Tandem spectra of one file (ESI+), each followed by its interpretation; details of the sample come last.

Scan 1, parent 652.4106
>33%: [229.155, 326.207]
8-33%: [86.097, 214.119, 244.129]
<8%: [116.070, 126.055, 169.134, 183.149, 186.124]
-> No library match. Formula: undetermined. Small ions: 169.134 C9H17N2O+, 86.097 C5H12N+. Retention 164 s.

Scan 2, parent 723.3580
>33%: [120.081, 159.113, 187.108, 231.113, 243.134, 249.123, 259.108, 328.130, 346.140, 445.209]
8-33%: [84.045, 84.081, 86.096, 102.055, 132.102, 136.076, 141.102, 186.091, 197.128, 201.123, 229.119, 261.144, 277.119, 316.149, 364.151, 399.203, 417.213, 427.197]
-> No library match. Formula: undetermined. Small ions: 159.113 C7H15N2O2+, 141.102 C7H13N2O+, 136.076 C8H10NO+, 132.102 C6H14NO2+, 120.081 C8H10N+, 102.055 C4H8NO2+, 86.096 C5H12N+, 84.081 C5H10N+, 84.045 C4H6NO+. Possible markers: 120.081 (phenylalanine immonium), 86.096 (leucine or isoleucine immonium). Retention 171 s.

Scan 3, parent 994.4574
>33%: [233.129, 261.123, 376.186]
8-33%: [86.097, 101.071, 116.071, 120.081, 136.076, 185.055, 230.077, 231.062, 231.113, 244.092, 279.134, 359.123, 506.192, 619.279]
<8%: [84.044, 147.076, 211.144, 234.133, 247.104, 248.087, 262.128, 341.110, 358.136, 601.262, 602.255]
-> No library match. Formula: undetermined. Small ions: 147.076 C5H11N2O3+, 136.076 C8H10NO+, 120.081 C8H10N+, 116.071 C5H10NO2+, 101.071 C4H9N2O+, 86.097 C5H12N+, 84.044 C4H6NO+. Possible markers: 136.076 (tyrosine immonium), 120.081 (phenylalanine immonium). Retention 172 s.

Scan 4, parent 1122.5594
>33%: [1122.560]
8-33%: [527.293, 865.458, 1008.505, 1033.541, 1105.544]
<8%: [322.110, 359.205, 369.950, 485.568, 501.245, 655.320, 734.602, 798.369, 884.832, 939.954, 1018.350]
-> Likely formula C55H77N11O13 ([M+Na]+, ion C55H77N11NaO13+). Likely class: Carboxylic acids and derivatives. This ion alone may not settle the call. Retention 174 s.
Peak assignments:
1122.560: C55H77N11NaO13+ precursor
1033.541: C54H74N8NaO11+

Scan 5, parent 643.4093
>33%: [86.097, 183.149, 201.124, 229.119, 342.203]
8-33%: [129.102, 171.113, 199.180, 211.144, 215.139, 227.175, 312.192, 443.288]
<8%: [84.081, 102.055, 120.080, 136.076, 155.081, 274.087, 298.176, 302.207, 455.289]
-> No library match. Formula: undetermined. Small ions: 171.113 C8H15N2O2+, 136.076 C8H10NO+, 120.080 C8H10N+, 86.097 C5H12N+. Possible markers: 86.097 (leucine or isoleucine immonium). Retention 177 s.

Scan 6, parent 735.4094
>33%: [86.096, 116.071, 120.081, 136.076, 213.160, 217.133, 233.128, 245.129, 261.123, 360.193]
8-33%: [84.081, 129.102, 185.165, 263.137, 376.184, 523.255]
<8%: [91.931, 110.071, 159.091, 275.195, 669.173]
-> Tentatively CC(C)CC(N)C(=O)NC(C(=O)NC(Cc1ccc(O)cc1)C(=O)N1CCCC1C(=O)NC(Cc1ccccc1)C(=O)N1CCCC1C(=O)O)C(C)C or a related isomer (C39H54N6O8, [M+H]+). Likely class: Polypeptides. Retention 179 s.
Candidates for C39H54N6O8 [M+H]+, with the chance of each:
0.50 CC(C)CC(N)C(=O)NC(C(=O)NC(Cc1ccc(O)cc1)C(=O)N1CCCC1C(=O)NC(Cc1ccccc1)C(=O)N1CCCC1C(=O)O)C(C)C
0.50 not listed
Peak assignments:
523.255: C28H35N4O6+
376.184: C14H26N5O7+
360.193: C19H26N3O4+
261.123: C14H17N2O3+
245.129: C14H17N2O2+
233.128: C13H17N2O2+
217.133: C13H17N2O+
213.160: C11H21N2O2+
185.165: C10H21N2O+
159.091: C10H11N2+
136.076: C8H10NO+
129.102: C6H13N2O+
120.081: C8H10N+
116.071: C5H10NO2+
110.071: C5H8N3+
86.096: C5H12N+
84.081: C5H10N+

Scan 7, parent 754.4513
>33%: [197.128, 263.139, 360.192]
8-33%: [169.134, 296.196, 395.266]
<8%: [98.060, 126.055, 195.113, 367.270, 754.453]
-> Best ion formula, uncertain: C39H60N7O8+. Retention 180 s.
Candidates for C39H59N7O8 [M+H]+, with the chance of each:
0.07 CC(C)C(NC(=O)C1CCCN1)C(=O)NC(C(=O)NC(C(=O)N1CCCC1C(=O)N1CCCC1C(=O)NC(Cc1ccccc1)C(=O)O)C(C)C)C(C)C (in silico)
0.03 CC(C)C(N)C(=O)N1CCCC1C(=O)NC(C(=O)NC(C(=O)N1CCCC1C(=O)N1CCCC1C(=O)NC(Cc1ccccc1)C(=O)O)C(C)C)C(C)C (in silico)
0.90 not listed
Peak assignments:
754.453: C39H60N7O8+ precursor
296.196: C15H26N3O3+
263.139: C14H19N2O3+
197.128: C10H17N2O2+
195.113: C10H15N2O2+
169.134: C9H17N2O+
126.055: C6H8NO2+
98.060: C5H8NO+

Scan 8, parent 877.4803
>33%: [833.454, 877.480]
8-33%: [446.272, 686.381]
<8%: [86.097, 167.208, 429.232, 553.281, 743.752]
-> Tentatively CC(C)C(NC(=O)C(NC(=O)C1CCCN1C(=O)C(N)C(C)O)C(C)C)C(=O)NC(C(=O)N1CCCC1C(=O)N1CCCC1C(=O)NC(Cc1ccccc1)C(=O)O)C(C)C or a related isomer (C43H66N8O10, [M+Na]+). Retention 181 s.
Candidates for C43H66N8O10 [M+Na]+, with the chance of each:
0.29 CC(C)C(NC(=O)C(NC(=O)C1CCCN1C(=O)C(N)C(C)O)C(C)C)C(=O)NC(C(=O)N1CCCC1C(=O)N1CCCC1C(=O)NC(Cc1ccccc1)C(=O)O)C(C)C
0.71 not listed
Peak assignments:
877.480: C43H66N8NaO10+ precursor
686.381: C40H52N3O7+
86.097: C5H12N+

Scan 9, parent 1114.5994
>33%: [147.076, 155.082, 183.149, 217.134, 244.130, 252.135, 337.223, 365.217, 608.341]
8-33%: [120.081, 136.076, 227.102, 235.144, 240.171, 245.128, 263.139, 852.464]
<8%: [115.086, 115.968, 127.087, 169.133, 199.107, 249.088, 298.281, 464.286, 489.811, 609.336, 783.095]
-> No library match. Formula: undetermined. Small ions: 155.082 C7H11N2O2+, 147.076 C5H11N2O3+, 136.076 C8H10NO+, 120.081 C8H10N+. Retention 184 s.

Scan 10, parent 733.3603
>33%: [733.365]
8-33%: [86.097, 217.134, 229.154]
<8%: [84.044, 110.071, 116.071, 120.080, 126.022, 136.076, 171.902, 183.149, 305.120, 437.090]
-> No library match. Formula: undetermined. Small ions: 136.076 C8H10NO+, 120.080 C8H10N+, 116.071 C5H10NO2+, 110.071 C5H8N3+, 86.097 C5H12N+, 84.044 C4H6NO+. Possible markers: 136.076 (tyrosine immonium), 120.080 (phenylalanine immonium), 110.071 (histidine immonium). Retention 189 s.

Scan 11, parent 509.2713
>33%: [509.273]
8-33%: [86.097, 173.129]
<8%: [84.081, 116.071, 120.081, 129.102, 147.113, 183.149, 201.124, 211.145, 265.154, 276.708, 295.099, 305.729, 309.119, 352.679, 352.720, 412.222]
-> Best ion formula, uncertain: C26H38N4NaO5+. This ion alone may not settle the call. Retention 189 s.
Peak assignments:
509.273: C26H38N4NaO5+ precursor
309.119: C13H17N4O5+
265.154: C12H22N2NaO3+
183.149: C10H19N2O+
173.129: C8H17N2O2+
147.113: C6H15N2O2+
129.102: C6H13N2O+
120.081: C8H10N+
116.071: C5H10NO2+
86.097: C5H12N+
84.081: C5H10N+

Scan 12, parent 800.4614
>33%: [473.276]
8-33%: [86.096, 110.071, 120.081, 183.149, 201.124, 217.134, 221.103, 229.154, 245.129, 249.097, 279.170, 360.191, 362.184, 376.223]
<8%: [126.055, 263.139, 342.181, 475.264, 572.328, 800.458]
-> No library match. Formula: undetermined. Small ions: 120.081 C8H10N+, 110.071 C5H8N3+, 86.096 C5H12N+. Possible markers: 120.081 (phenylalanine immonium), 110.071 (histidine immonium). Retention 191 s.

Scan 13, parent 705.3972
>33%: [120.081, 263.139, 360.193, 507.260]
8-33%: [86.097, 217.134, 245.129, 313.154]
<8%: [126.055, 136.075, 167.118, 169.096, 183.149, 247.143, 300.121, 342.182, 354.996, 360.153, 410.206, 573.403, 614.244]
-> Likely formula C38H52N6O7 ([M+H]+, ion C38H53N6O7+). Retention 193 s.
Peak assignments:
507.260: C28H35N4O5+
360.193: C19H26N3O4+
360.153: C13H22N5O7+
342.182: C19H24N3O3+
313.154: C18H21N2O3+
263.139: C14H19N2O3+
247.143: C14H19N2O2+
245.129: C14H17N2O2+
217.134: C13H17N2O+
183.149: C10H19N2O+
169.096: C8H13N2O2+
167.118: C9H15N2O+
126.055: C6H8NO2+
120.081: C8H10N+
86.097: C5H12N+

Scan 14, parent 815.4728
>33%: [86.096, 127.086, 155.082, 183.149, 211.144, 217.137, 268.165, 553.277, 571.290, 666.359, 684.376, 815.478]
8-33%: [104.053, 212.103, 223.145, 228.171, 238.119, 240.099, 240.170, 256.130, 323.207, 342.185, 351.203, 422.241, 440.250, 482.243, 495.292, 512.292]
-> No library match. Formula: undetermined. Small ions: 155.082 C7H11N2O2+, 127.086 C6H11N2O+, 86.096 C5H12N+. Possible markers: 86.096 (leucine or isoleucine immonium). Retention 193 s.

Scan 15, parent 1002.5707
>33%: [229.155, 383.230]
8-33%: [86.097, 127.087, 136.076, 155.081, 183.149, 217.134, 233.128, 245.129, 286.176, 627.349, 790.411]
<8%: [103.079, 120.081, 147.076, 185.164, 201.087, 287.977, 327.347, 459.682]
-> Likely formula C52H75N9O11 ([M+H]+, ion C52H76N9O11+). Retention 198 s.
Peak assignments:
327.347: C19H43N4+
286.176: C13H24N3O4+
245.129: C14H17N2O2+
233.128: C13H17N2O2+
229.155: C11H21N2O3+
217.134: C13H17N2O+
201.087: C8H13N2O4+
185.164: C10H21N2O+
183.149: C10H19N2O+
155.081: C7H11N2O2+
147.076: C5H11N2O3+
136.076: C8H10NO+
127.087: C6H11N2O+
120.081: C8H10N+
86.097: C5H12N+

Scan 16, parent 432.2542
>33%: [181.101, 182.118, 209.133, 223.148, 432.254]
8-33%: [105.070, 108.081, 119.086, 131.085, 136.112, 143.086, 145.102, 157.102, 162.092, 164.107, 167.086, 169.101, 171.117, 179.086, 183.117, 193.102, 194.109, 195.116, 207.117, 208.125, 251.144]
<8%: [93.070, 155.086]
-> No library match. Ranked ion formulas (unconfirmed): C28H34NO3+, score 0.69. Top candidate: [M+H]+ of C28H33NO3. Assuming C28H34NO3+: peaks explained: 251.144 C18H19O+, 223.148 C17H19+, 209.133 C16H17+, 207.117 C16H15+, 195.116 C15H15+, 193.102 C15H13+, 183.117 C14H15+, 182.118 C10H16NO2+, 181.101 C14H13+, 179.086 C14H11+, 171.117 C13H15+, 169.101 C13H13+, 167.086 C13H11+, 164.107 C10H14NO+, 162.092 C10H12NO+, 157.102 C12H13+, 155.086 C12H11+, 145.102 C11H13+, 143.086 C11H11+, 136.112 C9H14N+, 131.085 C10H11+, 119.086 C9H11+, 108.081 C7H10N+, 105.070 C8H9+, 93.070 C7H9+. Retention 215 s.

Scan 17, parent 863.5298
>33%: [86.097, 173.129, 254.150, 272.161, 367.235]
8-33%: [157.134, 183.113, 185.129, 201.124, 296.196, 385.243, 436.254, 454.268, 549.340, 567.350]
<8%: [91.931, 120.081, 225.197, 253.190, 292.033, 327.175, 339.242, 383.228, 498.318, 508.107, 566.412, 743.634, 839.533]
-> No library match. Formula: undetermined. Small ions: 173.129 C8H17N2O2+, 157.134 C8H17N2O+, 120.081 C8H10N+, 86.097 C5H12N+. Possible markers: 86.097 (leucine or isoleucine immonium). Retention 224 s.

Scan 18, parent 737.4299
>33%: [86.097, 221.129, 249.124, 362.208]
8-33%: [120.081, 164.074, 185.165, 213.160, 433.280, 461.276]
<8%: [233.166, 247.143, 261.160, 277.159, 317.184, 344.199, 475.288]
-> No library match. Formula: undetermined. Small ions: 120.081 C8H10N+, 86.097 C5H12N+. Possible markers: 120.081 (phenylalanine immonium), 86.097 (leucine or isoleucine immonium). Retention 226 s.

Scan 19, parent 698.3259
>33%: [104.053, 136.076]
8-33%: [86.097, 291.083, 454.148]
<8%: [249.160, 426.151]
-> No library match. Formula: undetermined. Small ions: 136.076 C8H10NO+, 86.097 C5H12N+. Possible markers: 136.076 (tyrosine immonium). Retention 232 s.

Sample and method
Organism or sample type: Bacillus subtilis
Acquired on: Q-Exactive
Genotype: wild type
Project: SystemWide MS course MZmine-GNPS tutorial Test Data
Keywords: Metabolomics, MZmine, GNPS, test data
MassIVE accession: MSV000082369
